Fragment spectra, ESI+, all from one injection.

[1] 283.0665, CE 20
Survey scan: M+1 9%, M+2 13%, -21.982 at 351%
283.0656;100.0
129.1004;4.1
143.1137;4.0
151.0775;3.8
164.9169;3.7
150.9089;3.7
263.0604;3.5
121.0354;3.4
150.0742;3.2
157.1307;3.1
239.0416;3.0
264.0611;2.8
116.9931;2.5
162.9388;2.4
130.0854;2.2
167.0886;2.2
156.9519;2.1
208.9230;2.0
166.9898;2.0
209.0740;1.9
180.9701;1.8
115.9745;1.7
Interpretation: Losses from the precursor: HF to 263.0604. Fragments with one fitting formula: 130.0854 C6H12NO2+. Retention time: 114 s.

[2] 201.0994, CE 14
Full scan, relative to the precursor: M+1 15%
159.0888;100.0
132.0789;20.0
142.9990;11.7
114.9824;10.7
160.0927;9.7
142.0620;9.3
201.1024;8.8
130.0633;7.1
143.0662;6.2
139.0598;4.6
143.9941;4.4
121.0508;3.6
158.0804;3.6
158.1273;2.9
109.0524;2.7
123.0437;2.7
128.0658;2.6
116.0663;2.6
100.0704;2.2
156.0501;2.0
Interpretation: The ion is C12H13N2O+. Possibly formed in the source. Much of the strong signal is not assigned to this ion. Retention time: 114 s.

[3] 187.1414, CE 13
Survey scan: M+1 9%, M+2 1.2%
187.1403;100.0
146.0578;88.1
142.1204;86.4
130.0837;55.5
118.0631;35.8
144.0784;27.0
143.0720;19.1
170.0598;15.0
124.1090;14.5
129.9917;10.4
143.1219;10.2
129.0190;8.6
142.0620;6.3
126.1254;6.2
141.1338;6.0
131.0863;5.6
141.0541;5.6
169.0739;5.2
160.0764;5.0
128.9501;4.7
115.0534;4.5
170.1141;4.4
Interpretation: Losses from the precursor: CH3NO to 142.1204. Retention time: 117 s.

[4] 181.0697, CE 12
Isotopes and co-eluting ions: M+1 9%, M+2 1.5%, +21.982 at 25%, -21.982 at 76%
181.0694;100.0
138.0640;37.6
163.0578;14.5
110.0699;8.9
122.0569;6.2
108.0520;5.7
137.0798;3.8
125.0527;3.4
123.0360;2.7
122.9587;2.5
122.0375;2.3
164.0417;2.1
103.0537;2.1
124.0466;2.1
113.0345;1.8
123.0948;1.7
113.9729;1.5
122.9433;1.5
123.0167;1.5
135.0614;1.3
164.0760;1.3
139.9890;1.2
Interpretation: The ion is C7H9N4O2+. This scan alone may not settle the call. Retention time: 118 s.

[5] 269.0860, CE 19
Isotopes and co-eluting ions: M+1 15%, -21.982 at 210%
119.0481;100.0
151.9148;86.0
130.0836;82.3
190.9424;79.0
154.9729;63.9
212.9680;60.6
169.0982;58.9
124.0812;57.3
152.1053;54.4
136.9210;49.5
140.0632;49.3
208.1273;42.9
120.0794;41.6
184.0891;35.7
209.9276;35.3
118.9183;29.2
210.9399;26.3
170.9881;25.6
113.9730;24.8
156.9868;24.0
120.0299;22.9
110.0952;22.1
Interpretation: Unassigned. Retention time: 118 s.

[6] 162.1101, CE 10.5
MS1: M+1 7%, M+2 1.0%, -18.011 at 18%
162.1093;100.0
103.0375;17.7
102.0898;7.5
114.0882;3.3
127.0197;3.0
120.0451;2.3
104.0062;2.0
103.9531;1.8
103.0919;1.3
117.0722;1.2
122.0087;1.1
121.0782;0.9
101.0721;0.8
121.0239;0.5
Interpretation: Losses from the precursor: C3H9N to 103.0375, C2H4O2 to 102.0898. Fragments with one fitting formula: 103.0375 C4H7O3+. Retention time: 121 s.

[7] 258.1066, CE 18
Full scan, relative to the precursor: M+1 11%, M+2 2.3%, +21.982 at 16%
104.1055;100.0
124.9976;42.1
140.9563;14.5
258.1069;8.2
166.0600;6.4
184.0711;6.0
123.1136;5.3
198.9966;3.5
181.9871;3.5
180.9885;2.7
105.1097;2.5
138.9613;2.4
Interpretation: The ion is C8H21NO6P+. This scan alone may not settle the call. Retention time: 121 s.
Peaks: 104.1055 C5H14NO+ (loss of C3H7O5P); 140.9563 CH2O6P+ (loss of C7H19N); 184.0711 C5H15NO4P+ (loss of C3H6O2); 258.1069 C8H21NO6P+ (precursor)

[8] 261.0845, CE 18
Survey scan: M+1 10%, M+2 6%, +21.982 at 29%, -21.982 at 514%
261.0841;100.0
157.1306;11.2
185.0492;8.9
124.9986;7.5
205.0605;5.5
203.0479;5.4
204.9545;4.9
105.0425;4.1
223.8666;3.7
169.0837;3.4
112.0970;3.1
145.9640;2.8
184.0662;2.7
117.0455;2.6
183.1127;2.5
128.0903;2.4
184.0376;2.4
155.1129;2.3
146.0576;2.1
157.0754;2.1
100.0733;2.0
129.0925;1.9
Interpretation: Best ion formula, uncertain: C8H18N2NaO4S+. This ion alone may not settle the call. Retention time: 122 s.

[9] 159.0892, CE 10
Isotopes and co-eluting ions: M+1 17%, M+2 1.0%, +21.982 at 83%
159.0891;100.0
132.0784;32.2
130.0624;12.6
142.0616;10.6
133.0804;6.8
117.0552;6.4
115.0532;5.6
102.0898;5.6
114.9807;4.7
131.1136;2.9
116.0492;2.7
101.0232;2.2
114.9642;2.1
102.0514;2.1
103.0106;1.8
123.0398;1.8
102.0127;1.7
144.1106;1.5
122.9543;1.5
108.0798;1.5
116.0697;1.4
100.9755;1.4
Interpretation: Losses from the precursor: NH3 to 142.0616, HCN to 132.0784. Fragments with one fitting formula: 115.0532 C9H7+, 101.0232 C4H5O3+. Retention time: 122 s.

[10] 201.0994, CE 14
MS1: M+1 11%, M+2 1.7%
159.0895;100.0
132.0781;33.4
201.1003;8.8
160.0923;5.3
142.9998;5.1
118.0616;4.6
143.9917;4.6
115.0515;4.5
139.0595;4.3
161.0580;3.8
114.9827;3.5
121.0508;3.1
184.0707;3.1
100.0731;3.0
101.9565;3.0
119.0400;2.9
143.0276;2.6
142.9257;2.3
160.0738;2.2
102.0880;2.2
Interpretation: Best ion formula, uncertain: C12H13N2O+. This spectrum alone may not be enough to confirm it. Retention time: 122 s.
Peaks: 159.0895 C10H11N2+ (loss of C2H2O); 201.1003 C12H13N2O+ (precursor)

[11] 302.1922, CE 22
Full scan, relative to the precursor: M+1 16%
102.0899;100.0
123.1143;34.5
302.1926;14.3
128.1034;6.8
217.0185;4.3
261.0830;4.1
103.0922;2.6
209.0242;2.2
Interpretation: C15H28NO5+; most likely C15H27NO5 as [M+H]+. No structure assigned. This scan alone may not settle the call. Retention time: 123 s.
Peaks: 102.0899 C5H12NO+; 302.1926 C15H28NO5+ (precursor)
Chance of each structure for C15H27NO5 [M+H]+: CC1(C)CC(OC(=O)CCC(=O)O)CC(C)(C)N1CCO 0.39; CCON1C(C)(C)CC(OC(=O)CCC(=O)O)CC1(C)C 0.08; CC(O)N1C(C)(C)CC(OC(=O)CCC(=O)O)CC1(C)C 0.04; something else 0.49

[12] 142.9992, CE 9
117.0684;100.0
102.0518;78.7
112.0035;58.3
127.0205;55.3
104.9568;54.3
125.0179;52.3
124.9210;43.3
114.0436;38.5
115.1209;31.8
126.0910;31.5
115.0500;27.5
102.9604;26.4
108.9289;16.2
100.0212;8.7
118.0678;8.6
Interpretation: Unknown. Retention time: 124 s.

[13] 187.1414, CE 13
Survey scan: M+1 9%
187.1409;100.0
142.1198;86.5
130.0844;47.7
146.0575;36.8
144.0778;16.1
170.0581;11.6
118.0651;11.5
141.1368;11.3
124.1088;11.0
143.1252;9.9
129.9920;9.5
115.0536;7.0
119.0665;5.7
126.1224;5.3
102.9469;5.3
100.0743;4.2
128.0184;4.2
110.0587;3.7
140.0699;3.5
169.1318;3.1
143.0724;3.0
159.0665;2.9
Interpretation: Losses from the precursor: CH3NO to 142.1198, CH2O2 to 141.1368. Fragments with one fitting formula: 141.1368 C8H17N2+. Retention time: 125 s.

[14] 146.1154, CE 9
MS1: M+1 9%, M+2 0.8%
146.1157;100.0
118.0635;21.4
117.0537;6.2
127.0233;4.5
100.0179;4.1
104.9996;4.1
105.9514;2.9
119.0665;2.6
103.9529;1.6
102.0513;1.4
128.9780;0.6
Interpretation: Not annotated. Retention time: 126 s.

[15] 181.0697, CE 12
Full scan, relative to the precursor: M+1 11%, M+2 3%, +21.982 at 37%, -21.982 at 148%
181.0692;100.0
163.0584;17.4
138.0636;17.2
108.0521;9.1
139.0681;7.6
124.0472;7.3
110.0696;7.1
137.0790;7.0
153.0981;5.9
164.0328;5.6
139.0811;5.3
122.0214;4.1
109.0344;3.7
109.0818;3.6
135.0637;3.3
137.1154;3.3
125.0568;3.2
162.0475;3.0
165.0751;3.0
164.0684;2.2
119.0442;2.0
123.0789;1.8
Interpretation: The ion is C7H9N4O2+. This scan alone may not settle the call. Retention time: 126 s.

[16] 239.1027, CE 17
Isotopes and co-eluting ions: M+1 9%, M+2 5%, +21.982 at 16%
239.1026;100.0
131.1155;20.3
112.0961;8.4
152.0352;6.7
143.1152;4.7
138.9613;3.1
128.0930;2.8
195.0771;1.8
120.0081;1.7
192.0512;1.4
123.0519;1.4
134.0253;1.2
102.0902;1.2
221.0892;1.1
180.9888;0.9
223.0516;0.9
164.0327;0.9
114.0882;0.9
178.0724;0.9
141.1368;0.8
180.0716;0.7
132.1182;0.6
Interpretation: The ion is C8H19N2O4S+. This scan alone may not settle the call. Retention time: 135 s.

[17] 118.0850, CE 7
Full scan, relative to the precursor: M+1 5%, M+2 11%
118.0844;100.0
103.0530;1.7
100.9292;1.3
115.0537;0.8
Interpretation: Best ion formula, uncertain: C5H12NO2+. Retention time: 135 s.

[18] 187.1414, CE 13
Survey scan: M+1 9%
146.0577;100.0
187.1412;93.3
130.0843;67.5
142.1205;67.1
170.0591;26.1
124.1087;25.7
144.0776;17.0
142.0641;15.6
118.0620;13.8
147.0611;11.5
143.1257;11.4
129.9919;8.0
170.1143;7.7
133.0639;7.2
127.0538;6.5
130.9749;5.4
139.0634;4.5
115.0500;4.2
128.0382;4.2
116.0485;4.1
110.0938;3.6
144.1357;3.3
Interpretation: Losses from the precursor: CH3NO to 142.1205. Retention time: 135 s.

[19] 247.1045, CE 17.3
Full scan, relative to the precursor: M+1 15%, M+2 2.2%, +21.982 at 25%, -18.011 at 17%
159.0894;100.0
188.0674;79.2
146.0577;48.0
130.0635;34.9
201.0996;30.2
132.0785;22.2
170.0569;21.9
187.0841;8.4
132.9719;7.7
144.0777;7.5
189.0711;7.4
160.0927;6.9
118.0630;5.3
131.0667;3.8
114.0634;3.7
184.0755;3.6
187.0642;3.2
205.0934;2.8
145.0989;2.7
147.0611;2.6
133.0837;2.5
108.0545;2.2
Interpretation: Losses from the precursor: CH2O2 to 201.0996. Fragments with one fitting formula: 159.0894 C10H11N2+, 130.0635 C9H8N+. Retention time: 135 s.

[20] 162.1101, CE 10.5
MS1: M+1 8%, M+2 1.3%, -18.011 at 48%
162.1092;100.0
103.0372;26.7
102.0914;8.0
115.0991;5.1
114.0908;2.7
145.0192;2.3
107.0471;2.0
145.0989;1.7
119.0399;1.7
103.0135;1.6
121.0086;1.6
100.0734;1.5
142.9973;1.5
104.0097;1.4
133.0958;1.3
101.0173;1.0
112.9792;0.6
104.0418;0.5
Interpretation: Losses from the precursor: C3H9N to 103.0372. Fragments with one fitting formula: 114.0908 C6H12NO+, 103.0372 C4H7O3+. Retention time: 136 s.

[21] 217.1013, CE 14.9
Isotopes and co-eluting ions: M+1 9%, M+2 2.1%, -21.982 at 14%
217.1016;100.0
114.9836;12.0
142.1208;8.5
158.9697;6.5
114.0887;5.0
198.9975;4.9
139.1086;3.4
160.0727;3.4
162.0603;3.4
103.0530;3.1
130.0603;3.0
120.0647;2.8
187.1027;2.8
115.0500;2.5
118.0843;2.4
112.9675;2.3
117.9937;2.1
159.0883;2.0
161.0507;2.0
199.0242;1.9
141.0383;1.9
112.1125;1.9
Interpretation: Fragments with one fitting formula: 103.0530 C8H7+. Retention time: 138 s.

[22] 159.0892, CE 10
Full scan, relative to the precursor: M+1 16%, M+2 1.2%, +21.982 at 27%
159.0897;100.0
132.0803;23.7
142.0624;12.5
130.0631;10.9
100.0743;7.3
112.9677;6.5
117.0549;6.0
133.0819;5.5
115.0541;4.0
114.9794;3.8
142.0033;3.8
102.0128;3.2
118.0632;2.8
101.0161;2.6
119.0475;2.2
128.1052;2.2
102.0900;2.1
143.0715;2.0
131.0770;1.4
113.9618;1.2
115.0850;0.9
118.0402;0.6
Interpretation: Losses from the precursor: NH3 to 142.0624. Fragments with one fitting formula: 132.0803 C9H10N+. Retention time: 138 s.

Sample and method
Organism or sample type: Homo sapiens
Mass spectrometer: Agilent 6550 QTOF
Method: RPLC positive mode
Material: follicular fluid
Run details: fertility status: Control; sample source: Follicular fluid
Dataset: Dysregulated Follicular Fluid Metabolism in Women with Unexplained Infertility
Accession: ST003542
